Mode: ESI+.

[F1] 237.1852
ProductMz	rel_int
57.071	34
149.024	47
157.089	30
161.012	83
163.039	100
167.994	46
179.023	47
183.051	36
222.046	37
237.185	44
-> Composition C15H25O2+; not identified further. RT 1466 s.

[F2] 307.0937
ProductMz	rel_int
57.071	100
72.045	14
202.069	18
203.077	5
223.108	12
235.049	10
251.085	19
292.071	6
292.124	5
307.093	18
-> Ion formula probably C15H19N2OS2+. This ion alone may not settle the call. (p = 0.52). RT 1467 s.

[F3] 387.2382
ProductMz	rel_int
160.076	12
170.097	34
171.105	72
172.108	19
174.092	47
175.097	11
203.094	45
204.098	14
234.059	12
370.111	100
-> No confident formula. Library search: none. RT 1467 s.

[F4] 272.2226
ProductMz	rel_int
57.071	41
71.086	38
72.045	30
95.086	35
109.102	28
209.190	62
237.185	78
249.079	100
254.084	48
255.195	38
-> Neutral losses: H2O + NH3 to 237.185. Composition C15H30NO3+; not identified further. (p = 0.92). RT 1467 s.

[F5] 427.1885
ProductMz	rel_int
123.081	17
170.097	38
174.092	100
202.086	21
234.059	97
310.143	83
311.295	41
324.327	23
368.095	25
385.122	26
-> Low-mass fragments fit 123.081 C8H11O+. No confident formula. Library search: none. RT 1467 s.

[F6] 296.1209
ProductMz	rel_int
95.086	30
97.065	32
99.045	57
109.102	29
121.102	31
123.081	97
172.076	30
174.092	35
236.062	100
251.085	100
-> Low-mass fragments fit 99.045 C5H7O2+, 97.065 C6H9O+, 95.086 C7H11+. No confident formula. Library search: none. RT 1467 s.

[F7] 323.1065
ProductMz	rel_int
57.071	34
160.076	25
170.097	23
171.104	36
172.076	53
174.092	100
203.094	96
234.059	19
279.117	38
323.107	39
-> Neutral losses: CO2 to 279.117. Assigned ions: 279.117 C14H19N2O2S+, 172.076 C11H10NO+, 57.071 C4H9+. [M+H]+ of C15H18N2O4S; a weak lead is CN(C)c1cccc2c(S(=O)(=O)N(C)CC(=O)O)cccc12 or something close to it. Class: Naphthalenes. (p = 0.50). RT 1467 s.

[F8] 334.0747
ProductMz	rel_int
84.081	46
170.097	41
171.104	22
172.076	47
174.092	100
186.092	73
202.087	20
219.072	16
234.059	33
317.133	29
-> Likely calcium adduct ion: CaC12H21NO5Cl+. (p = 0.54). RT 1468 s.

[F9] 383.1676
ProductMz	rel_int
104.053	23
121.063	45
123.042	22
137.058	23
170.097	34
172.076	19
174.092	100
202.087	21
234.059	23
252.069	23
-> Ion formula probably C17H28NaO8+. This ion alone may not settle the call. Much of the strong signal is not assigned to this ion. RT 1468 s.

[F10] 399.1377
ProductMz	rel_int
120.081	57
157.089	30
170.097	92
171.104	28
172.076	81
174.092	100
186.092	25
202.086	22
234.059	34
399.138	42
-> Peaks explained: 234.059 C12H12NO2S+, 202.086 C12H12NO2+, 186.092 C12H12NO+, 172.076 C11H10NO+, 120.081 C8H10N+. Tentatively CN(C)c1cccc2c(S(=O)(=O)NC(Cc3ccccc3)C(=O)O)cccc12 (C21H22N2O4S, [M+H]+). (p = 0.55). RT 1468 s.
Candidates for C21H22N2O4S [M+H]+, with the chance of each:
CN(C)c1cccc2c(S(=O)(=O)NC(Cc3ccccc3)C(=O)O)cccc12 (0.55)
none of these (0.45)

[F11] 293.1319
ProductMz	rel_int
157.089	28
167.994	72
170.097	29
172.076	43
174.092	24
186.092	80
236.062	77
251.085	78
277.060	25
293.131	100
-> Neutral losses: C3H6 to 251.085. Candidate ion formulas, none certain: C15H21N2O2S+, score 0.79. If right, neutral C15H20N2O2S, [M+H]+. Assuming C15H21N2O2S+: peaks explained: 251.085 C12H15N2O2S+, 186.092 C12H12NO+. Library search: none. RT 1468 s.

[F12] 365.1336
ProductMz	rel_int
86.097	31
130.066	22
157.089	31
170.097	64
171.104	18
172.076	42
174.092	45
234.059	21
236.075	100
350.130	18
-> Likely calcium adduct ion: CaC17H27NO3S+. (p = 0.52). RT 1468 s.

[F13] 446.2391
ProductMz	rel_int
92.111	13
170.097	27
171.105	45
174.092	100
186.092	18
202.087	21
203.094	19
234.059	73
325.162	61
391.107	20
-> No confident formula. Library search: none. RT 1469 s.

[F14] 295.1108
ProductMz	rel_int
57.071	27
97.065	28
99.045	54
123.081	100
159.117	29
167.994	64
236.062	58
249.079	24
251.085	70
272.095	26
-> Low-mass fragments fit 159.117 C12H15+, 123.081 C8H11O+, 99.045 C5H7O2+. No confident formula. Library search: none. RT 1469 s.

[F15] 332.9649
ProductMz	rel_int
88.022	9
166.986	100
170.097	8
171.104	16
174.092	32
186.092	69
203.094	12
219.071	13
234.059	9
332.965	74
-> Possibly a dimer of the ion at 166.986. No confident formula. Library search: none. RT 1469 s.

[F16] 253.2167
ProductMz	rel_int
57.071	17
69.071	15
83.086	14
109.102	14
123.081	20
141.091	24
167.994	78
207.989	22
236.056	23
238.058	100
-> C16H29O2+; most likely C16H28O2 as [M+H]+. No structure assigned. RT 1469 s.

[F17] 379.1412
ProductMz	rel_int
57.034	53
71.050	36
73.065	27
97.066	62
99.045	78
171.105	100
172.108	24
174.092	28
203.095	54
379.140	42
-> Low-mass fragments fit 99.045 C5H7O2+, 97.066 C6H9O+, 57.034 C3H5O+. Candidate ion formulas, none certain: C20H19N4O4+, score 0.21. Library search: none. RT 1469 s.

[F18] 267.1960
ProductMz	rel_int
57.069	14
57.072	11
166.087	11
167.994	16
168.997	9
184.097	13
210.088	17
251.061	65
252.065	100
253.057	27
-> Ion formula probably C16H27O3+. This spectrum alone may not be enough to confirm it. RT 1469 s.

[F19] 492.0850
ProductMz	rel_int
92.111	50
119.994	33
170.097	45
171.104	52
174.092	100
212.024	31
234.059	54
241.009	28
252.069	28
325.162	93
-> No confident formula. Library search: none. RT 1469 s.

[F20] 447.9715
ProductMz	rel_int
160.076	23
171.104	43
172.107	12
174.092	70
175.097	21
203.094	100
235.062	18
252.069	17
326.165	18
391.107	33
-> No confident formula. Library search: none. RT 1470 s.

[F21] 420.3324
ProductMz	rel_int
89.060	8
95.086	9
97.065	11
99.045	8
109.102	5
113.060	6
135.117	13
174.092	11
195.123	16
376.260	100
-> Low-mass fragments fit 135.117 C10H15+, 97.065 C6H9O+, 95.086 C7H11+. No confident formula. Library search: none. RT 1470 s.

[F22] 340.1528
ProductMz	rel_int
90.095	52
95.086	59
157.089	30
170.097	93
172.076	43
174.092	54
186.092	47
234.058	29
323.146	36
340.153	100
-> Low-mass fragments fit 95.086 C7H11+. Candidate ion formulas, none certain: C13H27NO7P+, score 0.41. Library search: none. RT 1470 s.

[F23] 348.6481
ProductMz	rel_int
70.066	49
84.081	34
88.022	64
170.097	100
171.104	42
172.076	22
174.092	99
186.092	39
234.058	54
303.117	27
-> Low-mass fragments fit 84.081 C5H10N+, 70.066 C4H8N+. Possible markers: 84.081 (lysine or pipecolate immonium), 70.066 (proline immonium). No confident formula. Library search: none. RT 1470 s.

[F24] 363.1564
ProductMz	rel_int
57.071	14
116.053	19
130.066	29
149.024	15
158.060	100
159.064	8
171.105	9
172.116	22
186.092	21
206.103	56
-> C19H27N2OS2+; most likely C19H26N2OS2 as [M+H]+. No structure assigned. (p = 0.74). RT 1471 s.
Candidates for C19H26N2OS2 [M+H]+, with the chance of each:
(8-hydroxyquinolin-7-yl)methyl N,N-dibutylcarbamodithioate, CCCCN(CCCC)C(=S)SCc1ccc2cccnc2c1O (0.49)
none of these (0.51)

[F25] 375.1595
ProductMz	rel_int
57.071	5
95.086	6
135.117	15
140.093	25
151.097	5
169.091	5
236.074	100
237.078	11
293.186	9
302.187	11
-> Low-mass fragments fit 135.117 C10H15+, 95.086 C7H11+, 57.071 C4H9+. No confident formula. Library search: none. RT 1471 s.

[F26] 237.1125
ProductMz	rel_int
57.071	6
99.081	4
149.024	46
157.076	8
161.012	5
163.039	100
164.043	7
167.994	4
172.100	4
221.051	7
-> Low-mass fragments fit 57.071 C4H9+. Candidate ion formulas, none certain: C13H17O4+, score 0.70. If right, neutral C13H16O4, [M+H]+. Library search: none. RT 1471 s.

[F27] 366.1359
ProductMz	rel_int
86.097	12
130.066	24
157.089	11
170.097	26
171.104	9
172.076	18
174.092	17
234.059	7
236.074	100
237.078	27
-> Low-mass fragments fit 130.066 C9H8N+, 86.097 C5H12N+. Possible markers: 130.066 (indole methylene). No confident formula. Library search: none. RT 1471 s.

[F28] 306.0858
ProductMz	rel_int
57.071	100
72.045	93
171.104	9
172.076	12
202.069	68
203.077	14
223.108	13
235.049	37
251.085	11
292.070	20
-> Low-mass fragments fit 72.045 C3H6NO+, 57.071 C4H9+. No confident formula. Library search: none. RT 1471 s.

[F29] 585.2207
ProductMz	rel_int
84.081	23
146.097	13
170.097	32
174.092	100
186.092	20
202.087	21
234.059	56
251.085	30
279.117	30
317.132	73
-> Low-mass fragments fit 146.097 C10H12N+, 84.081 C5H10N+. Possible markers: 84.081 (lysine or pipecolate immonium). No confident formula. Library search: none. RT 1471 s.

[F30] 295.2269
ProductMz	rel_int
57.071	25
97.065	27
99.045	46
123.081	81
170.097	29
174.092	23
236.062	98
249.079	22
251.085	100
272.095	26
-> Assigned ions: 123.081 C8H11O+, 99.045 C5H7O2+, 97.065 C6H9O+, 57.071 C4H9+. Ion formula probably C18H31O3+. Much of the strong signal is not assigned to this ion. RT 1472 s.

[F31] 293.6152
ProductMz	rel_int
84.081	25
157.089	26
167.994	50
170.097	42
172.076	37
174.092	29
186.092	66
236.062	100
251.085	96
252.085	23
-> Low-mass fragments fit 84.081 C5H10N+. Possible markers: 84.081 (lysine or pipecolate immonium). No confident formula. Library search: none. RT 1472 s.

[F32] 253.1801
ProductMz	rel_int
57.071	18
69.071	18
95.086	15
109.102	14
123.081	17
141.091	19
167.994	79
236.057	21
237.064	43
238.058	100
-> C15H25O3+; most likely C15H24O3 as [M+H]+. No structure assigned. RT 1472 s.

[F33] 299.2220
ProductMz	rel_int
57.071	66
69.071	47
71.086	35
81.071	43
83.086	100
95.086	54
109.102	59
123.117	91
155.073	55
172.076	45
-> Low-mass fragments fit 123.117 C9H15+, 83.086 C6H11+, 57.071 C4H9+. No confident formula. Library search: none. RT 1472 s.

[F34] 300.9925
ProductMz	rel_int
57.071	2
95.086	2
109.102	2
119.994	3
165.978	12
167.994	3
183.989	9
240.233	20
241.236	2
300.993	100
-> Low-mass fragments fit 95.086 C7H11+, 57.071 C4H9+. No confident formula. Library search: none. RT 1473 s.

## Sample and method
Source given for the study: environmental samples
Study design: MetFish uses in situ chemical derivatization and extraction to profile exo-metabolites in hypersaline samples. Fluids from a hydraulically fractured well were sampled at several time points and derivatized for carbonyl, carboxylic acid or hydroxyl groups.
Sample: method: amino acid targeted analysis; material: fracking fluid
Study: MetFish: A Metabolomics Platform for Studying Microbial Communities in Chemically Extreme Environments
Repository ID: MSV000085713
